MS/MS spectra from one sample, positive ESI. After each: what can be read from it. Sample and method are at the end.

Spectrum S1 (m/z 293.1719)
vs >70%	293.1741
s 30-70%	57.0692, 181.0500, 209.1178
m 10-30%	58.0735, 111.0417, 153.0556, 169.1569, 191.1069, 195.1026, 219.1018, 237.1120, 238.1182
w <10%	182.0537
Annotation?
Best ion formula, uncertain: C17H25O4+. This scan alone may not settle the call. RT 957 s.
Assigned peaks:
57.0692 C4H9+
153.0556 C8H9O3+ (loss of C9H16O)
181.0500 C9H9O4+ (loss of C8H16)
191.1069 C12H15O2+ (loss of C5H10O2)
195.1026 C11H15O3+ (loss of C6H10O)
209.1178 C12H17O3+ (loss of C5H8O)
219.1018 C13H15O3+ (loss of C4H10O)
237.1120 C13H17O4+ (loss of C4H8)
293.1741 C17H25O4+ (precursor)

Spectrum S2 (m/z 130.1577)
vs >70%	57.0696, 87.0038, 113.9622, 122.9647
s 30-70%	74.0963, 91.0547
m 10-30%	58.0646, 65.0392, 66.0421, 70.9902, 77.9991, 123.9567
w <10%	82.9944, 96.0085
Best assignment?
Best ion formula, uncertain: C8H20N+. Some main peaks are unassigned, so the spectrum may be mixed. RT 957 s.

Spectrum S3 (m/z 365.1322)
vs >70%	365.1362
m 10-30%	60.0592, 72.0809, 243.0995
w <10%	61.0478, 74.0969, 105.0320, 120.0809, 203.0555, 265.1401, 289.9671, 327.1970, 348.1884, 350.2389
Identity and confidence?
Small ions: 120.0809 C8H10N+, 74.0969 C4H12N+, 72.0809 C4H10N+. RT 959 s.

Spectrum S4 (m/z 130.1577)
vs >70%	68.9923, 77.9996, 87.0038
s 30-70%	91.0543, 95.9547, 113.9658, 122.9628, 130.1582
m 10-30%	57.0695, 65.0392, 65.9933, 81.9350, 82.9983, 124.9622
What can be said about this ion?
Best ion formula, uncertain: C8H20N+. This scan alone may not settle the call. Some main peaks are unassigned, so the spectrum may be mixed. RT 960 s.

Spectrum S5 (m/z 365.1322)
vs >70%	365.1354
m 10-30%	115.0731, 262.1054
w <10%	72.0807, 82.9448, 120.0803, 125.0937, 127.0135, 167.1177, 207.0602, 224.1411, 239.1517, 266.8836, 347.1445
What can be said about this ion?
Small ions: 120.0803 C8H10N+, 72.0807 C4H10N+. RT 962 s.

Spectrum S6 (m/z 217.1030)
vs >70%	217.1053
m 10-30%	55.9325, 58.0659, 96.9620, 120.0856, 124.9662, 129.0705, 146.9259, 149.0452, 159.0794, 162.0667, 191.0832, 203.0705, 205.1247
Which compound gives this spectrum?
Small ions: 58.0659 C3H8N+. RT 962 s.

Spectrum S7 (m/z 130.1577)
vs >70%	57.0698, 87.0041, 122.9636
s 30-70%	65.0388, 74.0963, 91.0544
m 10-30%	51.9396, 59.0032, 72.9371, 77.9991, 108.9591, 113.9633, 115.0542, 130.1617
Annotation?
Best ion formula, uncertain: C8H20N+. Some main peaks are unassigned, so the spectrum may be mixed. RT 962 s.

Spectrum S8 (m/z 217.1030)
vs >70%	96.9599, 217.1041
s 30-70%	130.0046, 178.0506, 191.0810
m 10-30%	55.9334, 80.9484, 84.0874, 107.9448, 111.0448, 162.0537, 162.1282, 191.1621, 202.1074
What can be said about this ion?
Small ions: 111.0448 C6H7O2+. RT 964 s.

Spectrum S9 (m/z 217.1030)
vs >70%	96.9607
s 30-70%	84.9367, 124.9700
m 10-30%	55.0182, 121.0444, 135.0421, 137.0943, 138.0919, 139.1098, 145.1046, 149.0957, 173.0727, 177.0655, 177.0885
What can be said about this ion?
Small ions: 138.0919 C8H12NO+. RT 967 s.

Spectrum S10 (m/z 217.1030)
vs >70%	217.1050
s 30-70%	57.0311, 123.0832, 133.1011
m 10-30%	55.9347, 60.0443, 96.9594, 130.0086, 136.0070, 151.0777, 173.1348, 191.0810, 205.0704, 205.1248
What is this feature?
Small ions: 133.1011 C10H13+. RT 969 s.

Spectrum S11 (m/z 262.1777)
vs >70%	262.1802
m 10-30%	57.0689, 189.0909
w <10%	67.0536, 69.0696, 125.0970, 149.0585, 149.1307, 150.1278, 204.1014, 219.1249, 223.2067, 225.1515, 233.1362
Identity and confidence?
Ion formula C16H24NO2+; adduct and structure open. RT 970 s.

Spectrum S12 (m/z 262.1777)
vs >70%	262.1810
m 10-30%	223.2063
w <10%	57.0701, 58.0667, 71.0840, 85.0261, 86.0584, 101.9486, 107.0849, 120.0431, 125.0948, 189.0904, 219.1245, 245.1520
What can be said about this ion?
Best ion formula, uncertain: C16H24NO2+. RT 972 s.

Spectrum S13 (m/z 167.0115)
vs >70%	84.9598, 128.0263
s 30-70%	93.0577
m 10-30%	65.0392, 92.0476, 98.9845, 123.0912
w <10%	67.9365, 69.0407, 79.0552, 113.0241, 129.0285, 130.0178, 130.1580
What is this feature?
No confident match or formula. RT 974 s.

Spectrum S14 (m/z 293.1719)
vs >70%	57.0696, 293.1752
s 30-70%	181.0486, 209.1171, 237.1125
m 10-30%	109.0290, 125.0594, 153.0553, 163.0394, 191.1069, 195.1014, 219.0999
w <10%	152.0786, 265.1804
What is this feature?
Best ion formula, uncertain: C17H25O4+. This scan alone may not settle the call. RT 974 s.
Assigned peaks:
57.0696 C4H9+
109.0290 C6H5O2+ (loss of C11H20O2)
125.0594 C7H9O2+ (loss of C10H16O2)
153.0553 C8H9O3+ (loss of C9H16O)
163.0394 C9H7O3+ (loss of C8H18O)
191.1069 C12H15O2+ (loss of C5H10O2)
195.1014 C11H15O3+ (loss of C6H10O)
209.1171 C12H17O3+ (loss of C5H8O)
237.1125 C13H17O4+ (loss of C4H8)
265.1804 C16H25O3+ (loss of CO)
293.1752 C17H25O4+ (precursor)

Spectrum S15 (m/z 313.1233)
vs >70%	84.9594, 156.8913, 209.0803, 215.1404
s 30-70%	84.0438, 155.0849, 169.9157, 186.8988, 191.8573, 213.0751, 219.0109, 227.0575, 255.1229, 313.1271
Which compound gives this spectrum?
Small ions: 155.0849 C12H11+, 84.0438 C4H6NO+. RT 975 s.

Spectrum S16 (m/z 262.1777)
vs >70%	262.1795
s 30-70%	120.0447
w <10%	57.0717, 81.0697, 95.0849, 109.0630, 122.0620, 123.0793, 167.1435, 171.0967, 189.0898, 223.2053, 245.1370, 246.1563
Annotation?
C16H24NO2+; most likely C16H23NO2 as [M+H]+. No structure assigned. RT 975 s.
Assigned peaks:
81.0697 C6H9+ (loss of C10H15NO2)
95.0849 C7H11+ (loss of C9H13NO2)
120.0447 C7H6NO+ (loss of C9H18O)
167.1435 C11H19O+ (loss of C5H5NO)
262.1795 C16H24NO2+ (precursor)
Possible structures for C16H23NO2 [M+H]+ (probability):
4-(9-hydroxynonoxy)benzonitrile, N#Cc1ccc(OCCCCCCCCCO)cc1, p=0.14
something else, p=0.86

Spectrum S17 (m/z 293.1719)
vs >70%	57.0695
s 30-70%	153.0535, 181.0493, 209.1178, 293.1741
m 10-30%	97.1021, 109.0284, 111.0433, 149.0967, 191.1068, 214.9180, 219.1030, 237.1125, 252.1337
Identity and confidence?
Best ion formula, uncertain: C17H25O4+. This scan alone may not settle the call. RT 977 s.
Assigned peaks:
57.0695 C4H9+
97.1021 C7H13+ (loss of C10H12O4)
109.0284 C6H5O2+ (loss of C11H20O2)
111.0433 C6H7O2+ (loss of C11H18O2)
149.0967 C10H13O+ (loss of C7H12O3)
181.0493 C9H9O4+ (loss of C8H16)
191.1068 C12H15O2+ (loss of C5H10O2)
209.1178 C12H17O3+ (loss of C5H8O)
237.1125 C13H17O4+ (loss of C4H8)
293.1741 C17H25O4+ (precursor)

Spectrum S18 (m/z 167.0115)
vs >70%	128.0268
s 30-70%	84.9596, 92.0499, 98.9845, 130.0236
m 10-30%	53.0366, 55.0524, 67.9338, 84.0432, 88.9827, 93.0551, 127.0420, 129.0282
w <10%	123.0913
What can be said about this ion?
Unassigned. RT 979 s.

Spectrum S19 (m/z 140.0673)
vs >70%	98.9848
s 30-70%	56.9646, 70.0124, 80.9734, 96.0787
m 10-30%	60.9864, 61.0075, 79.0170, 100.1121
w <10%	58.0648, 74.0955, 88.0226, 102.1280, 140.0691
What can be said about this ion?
Best ion formula, uncertain: C5H11NNaO2+. This spectrum alone may not be enough to confirm it. Some main peaks are unassigned, so the spectrum may be mixed. RT 980 s.

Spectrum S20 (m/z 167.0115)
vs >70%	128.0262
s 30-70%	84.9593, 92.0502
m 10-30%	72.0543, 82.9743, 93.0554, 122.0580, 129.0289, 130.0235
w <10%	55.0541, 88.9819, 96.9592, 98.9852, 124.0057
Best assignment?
Small ions: 55.0541 C4H7+. RT 982 s.

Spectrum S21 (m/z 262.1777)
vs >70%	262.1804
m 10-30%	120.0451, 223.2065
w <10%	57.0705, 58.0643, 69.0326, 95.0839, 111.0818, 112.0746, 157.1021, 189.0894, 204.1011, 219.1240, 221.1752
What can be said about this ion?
Best ion formula, uncertain: C16H24NO2+. RT 983 s.

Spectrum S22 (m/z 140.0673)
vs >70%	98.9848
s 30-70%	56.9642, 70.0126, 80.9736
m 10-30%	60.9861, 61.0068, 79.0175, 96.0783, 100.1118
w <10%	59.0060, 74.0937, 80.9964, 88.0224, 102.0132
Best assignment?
Neutral losses: CO2 to 96.0783. RT 985 s.

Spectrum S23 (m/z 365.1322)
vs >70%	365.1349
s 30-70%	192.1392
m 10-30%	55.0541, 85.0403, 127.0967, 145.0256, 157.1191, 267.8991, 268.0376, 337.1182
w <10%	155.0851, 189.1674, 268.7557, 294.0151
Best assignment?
Small ions: 155.0851 C12H11+, 85.0403 C3H5N2O+, 55.0541 C4H7+. RT 987 s.

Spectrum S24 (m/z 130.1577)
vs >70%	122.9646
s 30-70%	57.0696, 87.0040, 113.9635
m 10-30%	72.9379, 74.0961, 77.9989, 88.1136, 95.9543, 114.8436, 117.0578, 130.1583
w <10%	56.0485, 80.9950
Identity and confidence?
Best ion formula, uncertain: C8H20N+. Some main peaks are unassigned, so the spectrum may be mixed. RT 988 s.

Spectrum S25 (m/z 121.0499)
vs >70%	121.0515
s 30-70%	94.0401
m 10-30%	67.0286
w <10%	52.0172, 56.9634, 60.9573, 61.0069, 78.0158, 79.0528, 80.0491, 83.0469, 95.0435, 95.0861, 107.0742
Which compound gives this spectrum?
C5H5N4+; most likely C5H4N4 as [M+H]+. No structure assigned. This scan alone may not settle the call. RT 990 s.
Assigned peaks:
67.0286 C3H3N2+ (loss of C2H2N2)
94.0401 C4H4N3+ (loss of HCN)
121.0515 C5H5N4+ (precursor)
Possible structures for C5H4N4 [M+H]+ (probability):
Purine, c1ncc2nc[nH]c2n1, p=0.34
1H-pyrrolo[2,3-d]imidazol-5-imine, N=C1C=c2[nH]cnc2=N1, p=0.05
2-(1H-azirin-2-yl)-1,3,5-triazine, C1=C(c2ncncn2)N1, p=0.04
2,4,7,8-tetrazabicyclo[4.2.1]nona-1(8),2,4,6(9)-tetraene, C1=NC=Nc2cc1[nH]n2, p=0.03
something else, p=0.54

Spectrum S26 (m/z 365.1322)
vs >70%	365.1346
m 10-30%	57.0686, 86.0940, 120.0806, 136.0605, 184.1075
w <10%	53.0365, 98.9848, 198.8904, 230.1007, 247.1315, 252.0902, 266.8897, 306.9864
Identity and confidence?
Small ions: 120.0806 C8H10N+. RT 990 s.

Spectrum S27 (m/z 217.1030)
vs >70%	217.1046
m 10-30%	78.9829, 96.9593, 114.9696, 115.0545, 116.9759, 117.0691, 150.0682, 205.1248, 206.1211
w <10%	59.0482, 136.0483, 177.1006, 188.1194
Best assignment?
Small ions: 117.0691 C9H9+, 115.0545 C9H7+. RT 990 s.

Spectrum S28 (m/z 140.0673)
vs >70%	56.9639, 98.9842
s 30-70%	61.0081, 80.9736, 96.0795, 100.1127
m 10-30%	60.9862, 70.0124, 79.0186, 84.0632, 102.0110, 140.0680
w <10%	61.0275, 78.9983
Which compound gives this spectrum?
Neutral losses: CO2 to 96.0795. RT 990 s.

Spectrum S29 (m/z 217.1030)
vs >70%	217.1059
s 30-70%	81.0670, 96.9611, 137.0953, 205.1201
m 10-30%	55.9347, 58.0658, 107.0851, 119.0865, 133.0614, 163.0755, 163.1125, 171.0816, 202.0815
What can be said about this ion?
Small ions: 107.0851 C8H11+, 58.0658 C3H8N+. RT 993 s.

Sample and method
Source: Streptomyces sp.
Extract: XAD resin adsorption
Strain: CBMAI 2043
Material: culture broth
Study: Endophytic Streptomyces sp. CBMAI 2043
